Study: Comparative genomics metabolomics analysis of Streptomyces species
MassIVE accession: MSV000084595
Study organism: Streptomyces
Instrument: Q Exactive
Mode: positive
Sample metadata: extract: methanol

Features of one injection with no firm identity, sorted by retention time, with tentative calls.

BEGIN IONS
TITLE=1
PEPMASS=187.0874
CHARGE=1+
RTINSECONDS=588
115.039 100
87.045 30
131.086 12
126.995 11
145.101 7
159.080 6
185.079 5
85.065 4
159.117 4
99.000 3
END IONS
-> Fragments with one fitting formula: 131.086 C10H11+.

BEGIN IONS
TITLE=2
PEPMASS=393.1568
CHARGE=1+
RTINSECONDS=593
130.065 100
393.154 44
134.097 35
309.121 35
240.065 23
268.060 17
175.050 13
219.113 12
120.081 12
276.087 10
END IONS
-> Likely formula C21H20N4O4 ([M+H]+, ion C21H21N4O4+). Likely class: Carboxylic acids and derivatives.
Peak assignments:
- 120.081 = C8H10N+
- 130.065 = C9H8N+
- 134.097 = C9H12N+
- 175.050 = C9H7N2O2+
- 219.113 = C12H15N2O2+ (loss of C9H6N2O2)
- 240.065 = C14H10NO3+ (loss of C7H11N3O)
- 268.060 = C15H10NO4+ (loss of C6H11N3)
- 276.087 = C12H12N4O4+•
- 393.154 = C21H21N4O4+ precursor

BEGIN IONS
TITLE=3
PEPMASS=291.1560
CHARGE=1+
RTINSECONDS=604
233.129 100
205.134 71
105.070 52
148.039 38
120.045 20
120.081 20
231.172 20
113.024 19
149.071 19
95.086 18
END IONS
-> Fragments with one fitting formula: 113.024 C5H5O3+, 105.070 C8H9+, 95.086 C7H11+.

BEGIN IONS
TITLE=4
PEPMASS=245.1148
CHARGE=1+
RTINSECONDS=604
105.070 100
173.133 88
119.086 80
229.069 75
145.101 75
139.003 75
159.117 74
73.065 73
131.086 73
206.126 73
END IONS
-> Fragments with one fitting formula: 173.133 C13H17+, 159.117 C12H15+, 145.101 C11H13+, 131.086 C10H11+, 119.086 C9H11+, 105.070 C8H9+, 73.065 C4H9O+.

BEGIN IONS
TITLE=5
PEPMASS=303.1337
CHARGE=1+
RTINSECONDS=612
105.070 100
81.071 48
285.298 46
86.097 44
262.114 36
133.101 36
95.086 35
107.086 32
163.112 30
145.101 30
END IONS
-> Likely formula C16H18N2O4 ([M+H]+, ion C16H19N2O4+). This scan alone may not settle the call.
Peak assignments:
- 81.071 = C6H9+
- 86.097 = C5H12N+
- 95.086 = C7H11+
- 105.070 = C8H9+ (loss of C8H10N2O4)
- 107.086 = C8H11+ (loss of C8H8N2O4)
- 133.101 = C10H13+ (loss of C6H6N2O4)
- 145.101 = C11H13+ (loss of C5H6N2O4)
- 163.112 = C11H15O+ (loss of C5H4N2O3)

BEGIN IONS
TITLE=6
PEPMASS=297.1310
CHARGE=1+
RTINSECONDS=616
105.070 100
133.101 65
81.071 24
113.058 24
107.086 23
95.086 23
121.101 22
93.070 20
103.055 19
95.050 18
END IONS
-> Fragments with one fitting formula: 133.101 C10H13+, 121.101 C9H13+, 107.086 C8H11+, 105.070 C8H9+, 103.055 C8H7+, 95.086 C7H11+, 95.050 C6H7O+, 93.070 C7H9+, 81.071 C6H9+.

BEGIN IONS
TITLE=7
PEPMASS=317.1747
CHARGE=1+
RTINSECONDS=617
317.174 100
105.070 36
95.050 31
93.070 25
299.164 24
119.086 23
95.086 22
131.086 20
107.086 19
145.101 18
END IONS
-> Mass differences fit H2O to 299.164. Fragments with one fitting formula: 145.101 C11H13+, 131.086 C10H11+, 119.086 C9H11+, 107.086 C8H11+, 105.070 C8H9+, 95.086 C7H11+, 95.050 C6H7O+, 93.070 C7H9+.

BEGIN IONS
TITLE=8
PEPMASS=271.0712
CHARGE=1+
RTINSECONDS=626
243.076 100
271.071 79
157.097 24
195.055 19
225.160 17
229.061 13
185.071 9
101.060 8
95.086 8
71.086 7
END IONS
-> Mass differences fit CO to 243.076, C2H2O to 229.061. Candidate ion formulas, none certain: C14H11N2O4+, score 0.70. The first would be C14H10N2O4 as [M+H]+. Under C14H11N2O4+: peaks explained: 243.076 C13H11N2O3+, 229.061 C12H9N2O3+, 195.055 C12H7N2O+, 185.071 C11H9N2O+.

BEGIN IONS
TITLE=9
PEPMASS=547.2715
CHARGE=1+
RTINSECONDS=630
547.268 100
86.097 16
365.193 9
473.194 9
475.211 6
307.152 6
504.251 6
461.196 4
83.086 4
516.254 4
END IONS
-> Fragments with one fitting formula: 86.097 C5H12N+, 83.086 C6H11+. Commonly read as 86.097 (leucine or isoleucine immonium), though other structures fit.

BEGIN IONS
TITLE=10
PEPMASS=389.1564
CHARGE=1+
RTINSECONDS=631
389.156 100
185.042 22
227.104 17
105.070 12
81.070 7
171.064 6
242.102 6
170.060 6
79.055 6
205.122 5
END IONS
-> Mass differences fit C6H10O5 to 227.104. Fragments with one fitting formula: 105.070 C8H9+, 81.070 C6H9+, 79.055 C6H7+.

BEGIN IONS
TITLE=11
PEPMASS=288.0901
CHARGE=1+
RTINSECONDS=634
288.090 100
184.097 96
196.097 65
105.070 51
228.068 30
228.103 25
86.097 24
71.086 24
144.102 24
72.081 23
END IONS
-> Tentative composition C12H18NO5S+.
Peak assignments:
- 71.086 = C5H11+
- 72.081 = C4H10N+
- 86.097 = C5H12N+
- 105.070 = C8H9+ (loss of C4H9NO5S)
- 144.102 = C7H14NO2+ (loss of C5H4O3S)
- 184.097 = C9H14NO3+ (loss of C3H4O2S)
- 196.097 = C10H14NO3+ (loss of C2H4O2S)
- 288.090 = C12H18NO5S+ precursor

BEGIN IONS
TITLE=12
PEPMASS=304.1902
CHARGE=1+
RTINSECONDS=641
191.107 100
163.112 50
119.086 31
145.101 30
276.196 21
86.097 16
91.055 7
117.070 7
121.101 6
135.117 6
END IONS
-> Likely CFA-L-isoleucine, CCC1C=C(C(=O)NC(C(=O)O)C(C)CC)C2CCC(=O)C2C1 or a close isomer (C18H27NO4, [M+H-H2O]+). Likely class: Carboxylic acids and derivatives.
Structure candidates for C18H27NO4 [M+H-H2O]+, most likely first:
- CFA-L-isoleucine, CCC1C=C(C(=O)NC(C(=O)O)C(C)CC)C2CCC(=O)C2C1: 0.45
- other: 0.55
Peak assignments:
- 86.097 = C5H12N+
- 91.055 = C7H7+
- 117.070 = C9H9+ (loss of C9H17NO3)
- 119.086 = C9H11+ (loss of C9H15NO3)
- 121.101 = C9H13+ (loss of C9H13NO3)
- 135.117 = C10H15+ (loss of C8H11NO3)
- 145.101 = C11H13+ (loss of C7H13NO3)
- 163.112 = C11H15O+ (loss of C7H11NO2)
- 191.107 = C12H15O2+ (loss of C6H11NO)
- 276.196 = C17H26NO2+ (loss of CO)

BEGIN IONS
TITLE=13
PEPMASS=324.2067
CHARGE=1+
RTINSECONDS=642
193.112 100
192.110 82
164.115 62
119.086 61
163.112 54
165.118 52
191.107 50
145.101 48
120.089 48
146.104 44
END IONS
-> Fragments with one fitting formula: 145.101 C11H13+, 119.086 C9H11+.

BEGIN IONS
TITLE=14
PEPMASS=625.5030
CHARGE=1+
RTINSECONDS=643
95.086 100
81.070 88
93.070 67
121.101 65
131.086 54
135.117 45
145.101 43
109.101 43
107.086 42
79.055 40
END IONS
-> Tentative composition C37H69O7+.
Peak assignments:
- 79.055 = C6H7+
- 81.070 = C6H9+
- 93.070 = C7H9+
- 95.086 = C7H11+
- 107.086 = C8H11+
- 109.101 = C8H13+
- 121.101 = C9H13+
- 131.086 = C10H11+
- 135.117 = C10H15+
- 145.101 = C11H13+

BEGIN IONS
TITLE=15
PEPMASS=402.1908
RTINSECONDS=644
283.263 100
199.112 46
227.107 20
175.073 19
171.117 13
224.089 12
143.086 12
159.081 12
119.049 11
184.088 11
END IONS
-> Tentative composition C22H28NO6+.
Peak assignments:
- 119.049 = C8H7O+
- 143.086 = C11H11+
- 159.081 = C11H11O+
- 171.117 = C13H15+
- 184.088 = C13H12O+•
- 199.112 = C14H15O+
- 227.107 = C15H15O2+ (loss of C7H13NO4)

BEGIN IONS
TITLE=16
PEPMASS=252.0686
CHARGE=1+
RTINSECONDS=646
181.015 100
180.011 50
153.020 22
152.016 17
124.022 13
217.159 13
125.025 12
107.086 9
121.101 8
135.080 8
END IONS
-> Fragments with one fitting formula: 135.080 C9H11O+, 121.101 C9H13+, 107.086 C8H11+.

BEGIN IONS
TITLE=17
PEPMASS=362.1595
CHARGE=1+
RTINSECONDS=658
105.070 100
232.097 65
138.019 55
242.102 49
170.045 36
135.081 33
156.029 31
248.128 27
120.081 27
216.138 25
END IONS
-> Likely formula C19H23NO6 ([M+H]+, ion C19H24NO6+).
Peak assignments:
- 105.070 = C8H9+
- 120.081 = C8H10N+
- 135.081 = C9H11O+
- 138.019 = C6H4NO3+
- 156.029 = C6H6NO4+
- 170.045 = C7H8NO4+ (loss of C12H16O2)
- 216.138 = C14H18NO+ (loss of C5H6O5)
- 232.097 = C13H14NO3+ (loss of C6H10O3)
- 242.102 = C11H16NO5+ (loss of C8H8O)
- 248.128 = C14H18NO3+ (loss of C5H6O3)

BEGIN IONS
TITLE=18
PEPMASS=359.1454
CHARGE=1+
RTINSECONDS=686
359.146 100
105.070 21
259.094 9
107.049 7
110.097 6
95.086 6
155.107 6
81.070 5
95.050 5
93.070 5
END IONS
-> Fragments with one fitting formula: 110.097 C7H12N+, 107.049 C7H7O+, 105.070 C8H9+, 95.086 C7H11+, 95.050 C6H7O+, 93.070 C7H9+, 81.070 C6H9+. Candidate ion formulas, none certain: C15H23N2O8+, score 0.17.

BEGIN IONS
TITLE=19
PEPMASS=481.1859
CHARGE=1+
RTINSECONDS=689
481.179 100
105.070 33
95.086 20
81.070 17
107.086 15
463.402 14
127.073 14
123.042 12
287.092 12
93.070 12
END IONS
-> Fragments with one fitting formula: 107.086 C8H11+, 105.070 C8H9+, 95.086 C7H11+, 93.070 C7H9+, 81.070 C6H9+.

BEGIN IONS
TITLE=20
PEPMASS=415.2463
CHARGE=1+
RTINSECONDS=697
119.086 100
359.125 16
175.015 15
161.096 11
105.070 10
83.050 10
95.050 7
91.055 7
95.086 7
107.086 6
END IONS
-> Tentative composition C25H35O5+. This scan alone may not settle the call.
Structure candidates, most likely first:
- CC12CCC(OC=O)CC1CCC1C2CCC2(C)C(c3ccc(=O)oc3)CCC12O as [M+H]+: 0.12
- COCc1cccc(CC(O)C=CC2C(O)CC(=O)C2CCCCCCC(=O)OC)c1 as [M+H-H2O]+: 0.03
- other: 0.85
Peak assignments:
- 83.050 = C5H7O+
- 91.055 = C7H7+
- 95.050 = C6H7O+
- 95.086 = C7H11+
- 105.070 = C8H9+
- 107.086 = C8H11+
- 119.086 = C9H11+
- 161.096 = C11H13O+

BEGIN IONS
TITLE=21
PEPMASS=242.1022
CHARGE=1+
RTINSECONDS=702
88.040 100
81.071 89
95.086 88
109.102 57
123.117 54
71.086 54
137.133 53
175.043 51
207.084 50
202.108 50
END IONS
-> Tentative composition C11H16NO5+.
Peak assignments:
- 71.086 = C5H11+ (loss of C6H5NO5)
- 81.071 = C6H9+ (loss of C5H7NO5)
- 88.040 = C3H6NO2+ (loss of C8H10O3)
- 95.086 = C7H11+ (loss of C4H5NO5)
- 109.102 = C8H13+ (loss of C3H3NO5)
- 123.117 = C9H15+ (loss of C2HNO5)

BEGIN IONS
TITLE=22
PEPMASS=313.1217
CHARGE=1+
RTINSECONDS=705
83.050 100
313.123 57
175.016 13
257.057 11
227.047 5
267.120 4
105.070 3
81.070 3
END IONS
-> Fragments with one fitting formula: 83.050 C5H7O+. Candidate ion formulas, none certain: C22H17O2+, score 0.57.

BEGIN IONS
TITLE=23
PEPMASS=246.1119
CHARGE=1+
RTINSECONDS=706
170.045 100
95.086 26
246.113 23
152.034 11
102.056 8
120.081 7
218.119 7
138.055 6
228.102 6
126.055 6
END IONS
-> Fragments with one fitting formula: 138.055 C7H8NO2+, 126.055 C6H8NO2+, 120.081 C8H10N+, 102.056 C4H8NO2+, 95.086 C7H11+.

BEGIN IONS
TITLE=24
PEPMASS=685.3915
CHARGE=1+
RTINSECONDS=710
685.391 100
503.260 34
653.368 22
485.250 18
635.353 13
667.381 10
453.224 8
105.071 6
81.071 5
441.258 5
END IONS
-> Likely formula C37H58O10 ([M+Na]+, ion C37H58NaO10+).
Peak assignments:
- 81.071 = C6H9+
- 105.071 = C8H9+
- 653.368 = C36H54NaO9+ (loss of CH4O)
- 667.381 = C37H56NaO9+ (loss of H2O)
- 685.391 = C37H58NaO10+ precursor

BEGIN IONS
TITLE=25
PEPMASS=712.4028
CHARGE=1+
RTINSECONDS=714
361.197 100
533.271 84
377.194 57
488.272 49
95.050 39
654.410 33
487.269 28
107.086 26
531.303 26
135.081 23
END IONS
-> Fragments with one fitting formula: 135.081 C9H11O+, 107.086 C8H11+, 95.050 C6H7O+.

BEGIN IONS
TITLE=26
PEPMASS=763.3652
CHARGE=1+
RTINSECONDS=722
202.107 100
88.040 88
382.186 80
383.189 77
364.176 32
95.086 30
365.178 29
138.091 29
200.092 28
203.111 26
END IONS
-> Possibly a dimer of the ion at 382.186. Fragments with one fitting formula: 138.091 C8H12NO+, 95.086 C7H11+, 88.040 C3H6NO2+.

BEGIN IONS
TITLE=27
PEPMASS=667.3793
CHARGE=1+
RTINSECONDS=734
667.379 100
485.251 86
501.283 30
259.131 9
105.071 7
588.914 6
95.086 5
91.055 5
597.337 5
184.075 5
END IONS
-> Tentative composition C37H56NaO9+. This scan alone may not settle the call.
Peak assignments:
- 91.055 = C7H7+
- 95.086 = C7H11+
- 105.071 = C8H9+
- 259.131 = C14H20NaO3+
- 485.251 = C26H38NaO7+ (loss of C11H18O2)
- 501.283 = C27H42NaO7+ (loss of C10H14O2)
- 667.379 = C37H56NaO9+ precursor

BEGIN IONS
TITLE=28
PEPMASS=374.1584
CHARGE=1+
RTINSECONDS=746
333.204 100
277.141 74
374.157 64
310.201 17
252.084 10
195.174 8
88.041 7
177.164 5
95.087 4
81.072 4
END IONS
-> Tentative composition C18H25NNaO6+. This scan alone may not settle the call.

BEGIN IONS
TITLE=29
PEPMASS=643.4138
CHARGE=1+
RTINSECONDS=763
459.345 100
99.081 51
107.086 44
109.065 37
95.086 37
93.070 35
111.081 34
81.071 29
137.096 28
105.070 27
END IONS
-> Fragments with one fitting formula: 111.081 C7H11O+, 109.065 C7H9O+, 107.086 C8H11+, 105.070 C8H9+, 99.081 C6H11O+, 95.086 C7H11+, 93.070 C7H9+, 81.071 C6H9+.

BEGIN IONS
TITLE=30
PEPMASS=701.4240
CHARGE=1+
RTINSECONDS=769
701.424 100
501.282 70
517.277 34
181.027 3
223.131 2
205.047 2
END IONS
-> Tentative composition C38H62NaO10+.
Peak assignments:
- 181.027 = C10H6NaO2+
- 501.282 = C27H42NaO7+
- 517.277 = C27H42NaO8+ (loss of C11H20O2)
- 701.424 = C38H62NaO10+ precursor

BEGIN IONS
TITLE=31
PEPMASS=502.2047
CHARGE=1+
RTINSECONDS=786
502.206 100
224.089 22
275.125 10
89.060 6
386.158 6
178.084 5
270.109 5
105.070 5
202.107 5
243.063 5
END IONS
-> Fragments with one fitting formula: 105.070 C8H9+, 89.060 C4H9O2+. Commonly read as 89.060 (polyethylene glycol unit), though other structures fit. Candidate ion formulas, none certain: C24H33NNaO9+, score 0.12.

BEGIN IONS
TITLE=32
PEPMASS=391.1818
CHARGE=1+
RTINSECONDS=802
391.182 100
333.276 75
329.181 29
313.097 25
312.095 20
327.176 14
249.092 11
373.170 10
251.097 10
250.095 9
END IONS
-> Unassigned.

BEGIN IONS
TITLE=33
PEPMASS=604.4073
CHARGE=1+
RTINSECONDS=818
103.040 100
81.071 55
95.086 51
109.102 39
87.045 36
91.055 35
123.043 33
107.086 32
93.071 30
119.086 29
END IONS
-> Fragments with one fitting formula: 119.086 C9H11+, 109.102 C8H13+, 107.086 C8H11+, 103.040 C4H7O3+, 95.086 C7H11+, 93.071 C7H9+, 91.055 C7H7+, 87.045 C4H7O2+. Commonly read as 91.055 (benzyl or tropylium), though other structures fit.

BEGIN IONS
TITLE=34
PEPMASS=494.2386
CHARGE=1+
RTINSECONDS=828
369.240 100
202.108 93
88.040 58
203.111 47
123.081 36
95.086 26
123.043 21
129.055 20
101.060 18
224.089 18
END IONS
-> Tentative composition C25H36NO9+. This spectrum alone may not be enough to confirm it.
Peak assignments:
- 95.086 = C7H11+
- 101.060 = C5H9O2+
- 123.081 = C8H11O+
- 129.055 = C6H9O3+
- 202.108 = C9H16NO4+
